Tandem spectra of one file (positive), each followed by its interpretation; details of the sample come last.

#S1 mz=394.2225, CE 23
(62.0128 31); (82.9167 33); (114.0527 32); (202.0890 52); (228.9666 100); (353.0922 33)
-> Best ion formula, uncertain: C21H32NO6+. A better scan would help confirm this. Observed at 16.5 min.

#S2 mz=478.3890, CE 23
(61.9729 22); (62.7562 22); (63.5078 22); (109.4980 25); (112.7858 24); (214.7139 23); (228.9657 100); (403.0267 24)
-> Best ion formula, uncertain: C29H52NO4+. Some main peaks are unassigned, so the spectrum may be mixed. The spectrum may be mixed. Observed at 16.5 min.

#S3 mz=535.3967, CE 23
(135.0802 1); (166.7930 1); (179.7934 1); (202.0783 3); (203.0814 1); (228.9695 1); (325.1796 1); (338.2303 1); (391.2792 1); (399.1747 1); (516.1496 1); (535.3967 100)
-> Best ion formula, uncertain: C30H56NaO6+. This ion alone may not settle the call. Observed at 16.6 min.

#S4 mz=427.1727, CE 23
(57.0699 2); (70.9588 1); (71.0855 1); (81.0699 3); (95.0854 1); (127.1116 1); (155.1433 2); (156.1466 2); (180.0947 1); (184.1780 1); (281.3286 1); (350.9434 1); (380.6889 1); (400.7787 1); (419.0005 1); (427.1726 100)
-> Best ion formula, uncertain: C22H28NaO7+. A better scan would help confirm this. Observed at 16.4 min.

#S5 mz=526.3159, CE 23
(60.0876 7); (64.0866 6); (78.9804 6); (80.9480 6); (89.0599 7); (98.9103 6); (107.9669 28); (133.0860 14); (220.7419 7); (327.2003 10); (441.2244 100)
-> Not annotated. Observed at 16.5 min.

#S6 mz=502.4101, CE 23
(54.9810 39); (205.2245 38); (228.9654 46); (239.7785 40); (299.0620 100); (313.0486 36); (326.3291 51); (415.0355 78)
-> Likely siloxane background ion. A better scan would help confirm this. (p = 0.93) The spectrum may be mixed. Observed at 16.4 min.

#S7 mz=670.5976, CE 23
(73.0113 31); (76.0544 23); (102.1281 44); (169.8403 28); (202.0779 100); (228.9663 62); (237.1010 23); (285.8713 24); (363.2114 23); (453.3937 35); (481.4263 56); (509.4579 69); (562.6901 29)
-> Best ion formula, uncertain: C40H80NO6+. Observed at 16.6 min.

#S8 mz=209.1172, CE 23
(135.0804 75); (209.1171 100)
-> C12H17O3+; most likely C12H16O3 as [M+H]+. No structure assigned. (p = 0.78). Observed at 16.4 min.
Peak assignments: 209.1171 precursor | 135.0804 C9H11O+ loss of C3H6O2

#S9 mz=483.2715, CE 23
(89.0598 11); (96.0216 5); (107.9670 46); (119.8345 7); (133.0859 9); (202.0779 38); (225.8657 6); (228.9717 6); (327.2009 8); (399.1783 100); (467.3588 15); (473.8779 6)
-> No confident match or formula. Observed at 16.6 min.

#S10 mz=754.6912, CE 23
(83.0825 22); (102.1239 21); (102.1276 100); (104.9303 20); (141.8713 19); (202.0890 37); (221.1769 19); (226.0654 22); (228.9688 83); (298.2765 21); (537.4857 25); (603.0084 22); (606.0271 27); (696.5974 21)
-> Best ion formula, uncertain: C46H92NO6+. Some main peaks are unassigned, so the spectrum may be mixed. Observed at 16.5 min.

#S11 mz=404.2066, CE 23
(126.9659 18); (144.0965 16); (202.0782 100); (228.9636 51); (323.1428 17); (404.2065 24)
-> Best ion formula, uncertain: C22H30NO6+. A better scan would help confirm this. Observed at 16.6 min.

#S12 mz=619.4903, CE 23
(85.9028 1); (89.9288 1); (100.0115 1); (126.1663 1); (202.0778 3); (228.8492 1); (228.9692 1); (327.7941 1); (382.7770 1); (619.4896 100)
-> Ion formula C36H68NaO6+; adduct and structure open. This ion alone may not settle the call. Observed at 16.6 min.

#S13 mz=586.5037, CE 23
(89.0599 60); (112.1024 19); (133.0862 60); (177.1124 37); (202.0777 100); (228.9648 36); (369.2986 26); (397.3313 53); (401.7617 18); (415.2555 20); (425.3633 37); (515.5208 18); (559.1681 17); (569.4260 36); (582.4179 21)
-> Ion formula C34H68NO6+; adduct and structure open. Observed at 16.6 min.

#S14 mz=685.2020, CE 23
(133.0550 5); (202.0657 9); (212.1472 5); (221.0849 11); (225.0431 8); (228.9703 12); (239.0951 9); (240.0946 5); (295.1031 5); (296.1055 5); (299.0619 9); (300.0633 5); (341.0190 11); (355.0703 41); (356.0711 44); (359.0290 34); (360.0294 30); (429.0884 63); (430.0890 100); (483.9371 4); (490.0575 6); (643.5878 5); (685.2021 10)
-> Likely siloxane background ion. (p = 0.95) The spectrum may be mixed. Observed at 16.4 min.

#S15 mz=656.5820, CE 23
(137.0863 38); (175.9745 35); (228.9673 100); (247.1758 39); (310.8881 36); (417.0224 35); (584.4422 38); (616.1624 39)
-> Best ion formula, uncertain: C39H78NO6+. A better scan would help confirm this. Some main peaks are unassigned, so the spectrum may be mixed. Observed at 16.4 min.

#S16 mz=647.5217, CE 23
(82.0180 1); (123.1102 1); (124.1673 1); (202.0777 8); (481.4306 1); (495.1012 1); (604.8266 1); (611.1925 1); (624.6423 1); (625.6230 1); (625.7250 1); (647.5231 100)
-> Ion formula C38H72NaO6+; adduct and structure open. This ion alone may not settle the call. Observed at 16.6 min.

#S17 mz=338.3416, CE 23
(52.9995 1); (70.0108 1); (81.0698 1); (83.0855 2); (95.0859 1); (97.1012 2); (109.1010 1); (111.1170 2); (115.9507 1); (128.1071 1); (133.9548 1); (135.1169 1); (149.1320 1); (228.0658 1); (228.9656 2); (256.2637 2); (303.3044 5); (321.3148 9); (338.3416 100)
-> Tentatively the lipid FA 22:1 amide (C22H43NO, [M+H]+). (p = 0.67). Observed at 16.4 min.
Peak assignments: 338.3416 precursor | 321.3148 C22H41O+ loss of NH3 | 303.3044 C22H39+ loss of H2O + NH3 | 256.2637 C16H34NO+ loss of C6H10 | 149.1320 C11H17+ | 135.1169 C10H15+ | 128.1071 C7H14NO+ | 111.1170 C8H15+ | 109.1010 C8H13+ | 97.1012 C7H13+ | 95.0859 C7H11+ | 83.0855 C6H11+ | 81.0698 C6H9+

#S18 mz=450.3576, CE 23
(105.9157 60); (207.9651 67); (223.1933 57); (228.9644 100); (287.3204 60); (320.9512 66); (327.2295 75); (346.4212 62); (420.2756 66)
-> Best ion formula, uncertain: C27H48NO4+. Some main peaks are unassigned, so the spectrum may be mixed. Observed at 16.4 min.

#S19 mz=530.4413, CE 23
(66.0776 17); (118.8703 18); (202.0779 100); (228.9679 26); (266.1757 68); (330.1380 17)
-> Best ion formula, uncertain: C30H60NO6+. A better scan would help confirm this. Observed at 16.6 min.

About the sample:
Sample origin: Homo sapiens
Mass spectrometer: Thermo Orbitrap Exploris 240
Strain: HFF-hTERT fibroblasts
Treatment: HCMV infection (TB40/E-GFP)
Material: cultured fibroblast cells
Time: 24 hours post infection
Sample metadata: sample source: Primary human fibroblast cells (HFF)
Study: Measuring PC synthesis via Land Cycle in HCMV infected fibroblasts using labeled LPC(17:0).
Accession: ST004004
